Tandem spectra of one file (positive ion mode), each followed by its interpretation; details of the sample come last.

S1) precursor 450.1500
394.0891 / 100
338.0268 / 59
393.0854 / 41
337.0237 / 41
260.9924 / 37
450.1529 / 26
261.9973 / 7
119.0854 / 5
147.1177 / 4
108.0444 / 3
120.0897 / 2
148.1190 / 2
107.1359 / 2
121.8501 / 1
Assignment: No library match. Formula: undetermined. Neutral losses: C4H8 to 394.0891. Fragments with one fitting formula: 119.0854 C9H11+. Retention time: 8.5 min.

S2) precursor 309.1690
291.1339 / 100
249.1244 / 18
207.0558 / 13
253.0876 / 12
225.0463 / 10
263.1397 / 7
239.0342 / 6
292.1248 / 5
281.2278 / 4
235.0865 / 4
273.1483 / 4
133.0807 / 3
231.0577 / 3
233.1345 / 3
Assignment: Composition C17H25O5+; not identified further. This scan alone may not settle the call. Some main peaks are unassigned, so the spectrum may be mixed. Retention time: 8.9 min.

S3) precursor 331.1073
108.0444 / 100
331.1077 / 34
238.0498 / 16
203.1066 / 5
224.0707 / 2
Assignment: C20H15N2O3+; most likely C20H14N2O3 as [M+H]+. No structure assigned. This scan alone may not settle the call. Retention time: 8.7 min.

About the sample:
Organism or sample type: Homo sapiens
Mass spectrometer: LTQ Orbitrap Velos
Preparation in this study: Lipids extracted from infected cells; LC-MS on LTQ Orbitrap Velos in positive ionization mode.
Sample metadata: strain: 2B4; method: lipidomics, positive ionization, LTQ Orbitrap Velos; material: cells; dose: MOI 5; treatment: icSARS-CoV delta ORF6 mutant infection; time: 24 h post-infection
Dataset: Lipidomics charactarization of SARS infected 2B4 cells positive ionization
